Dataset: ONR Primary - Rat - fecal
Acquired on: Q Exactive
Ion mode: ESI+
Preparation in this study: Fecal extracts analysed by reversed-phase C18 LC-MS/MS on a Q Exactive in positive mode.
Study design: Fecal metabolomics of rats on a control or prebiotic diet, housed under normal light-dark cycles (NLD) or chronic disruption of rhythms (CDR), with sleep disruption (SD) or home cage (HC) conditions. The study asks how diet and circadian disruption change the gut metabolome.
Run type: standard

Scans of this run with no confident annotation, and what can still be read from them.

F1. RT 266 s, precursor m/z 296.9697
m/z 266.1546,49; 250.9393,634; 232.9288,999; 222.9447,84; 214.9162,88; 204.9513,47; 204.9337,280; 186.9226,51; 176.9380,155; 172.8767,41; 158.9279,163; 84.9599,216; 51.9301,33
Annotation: Reads as inorganic or metal-containing ion. (p = 0.80)

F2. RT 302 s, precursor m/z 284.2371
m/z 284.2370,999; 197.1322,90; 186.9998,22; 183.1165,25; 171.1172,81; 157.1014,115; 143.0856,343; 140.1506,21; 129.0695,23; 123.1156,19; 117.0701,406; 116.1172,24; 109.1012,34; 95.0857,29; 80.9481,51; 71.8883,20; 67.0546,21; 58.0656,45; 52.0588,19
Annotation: Likely formula C20H29N ([M+H]+, ion C20H30N+). (p = 0.88).
Ranked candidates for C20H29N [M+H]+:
- CN(C)CCC=C1c2ccccc2CCC2CCCCC12, p=0.28
- not listed, p=0.72
Annotated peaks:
- 284.2370 = precursor
- 197.1322 = C15H17+ loss of C5H13N
- 183.1165 = C14H15+ loss of C6H15N
- 171.1172 = C13H15+ loss of C7H15N
- 157.1014 = C12H13+ loss of C8H17N
- 143.0856 = C11H11+ loss of C9H19N
- 129.0695 = C10H9+ loss of C10H21N
- 123.1156 = C9H15+ loss of C11H15N
- 117.0701 = C9H9+ loss of C11H21N
- 109.1012 = C8H13+ loss of C12H17N
- 95.0857 = C7H11+ loss of C13H19N
- 67.0546 = C5H7+
- 58.0656 = C3H8N+

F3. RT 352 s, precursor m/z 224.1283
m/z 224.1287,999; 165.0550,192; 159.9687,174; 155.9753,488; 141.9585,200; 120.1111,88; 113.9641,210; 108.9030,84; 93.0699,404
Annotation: Tentative composition C12H18NO3+. This spectrum alone may not be enough to confirm it.

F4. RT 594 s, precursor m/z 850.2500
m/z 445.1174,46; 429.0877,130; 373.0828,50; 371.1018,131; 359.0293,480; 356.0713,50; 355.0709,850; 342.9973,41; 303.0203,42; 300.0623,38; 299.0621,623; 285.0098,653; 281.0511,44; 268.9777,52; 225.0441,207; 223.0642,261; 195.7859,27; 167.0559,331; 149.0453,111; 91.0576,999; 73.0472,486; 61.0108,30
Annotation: Reads as siloxane background ion. (p = 0.95)

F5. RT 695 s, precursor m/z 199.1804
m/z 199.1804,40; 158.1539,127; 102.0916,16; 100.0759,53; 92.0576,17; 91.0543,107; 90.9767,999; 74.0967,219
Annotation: Tentative composition C11H23N2O+. Some main peaks are unassigned, so the spectrum may be mixed.
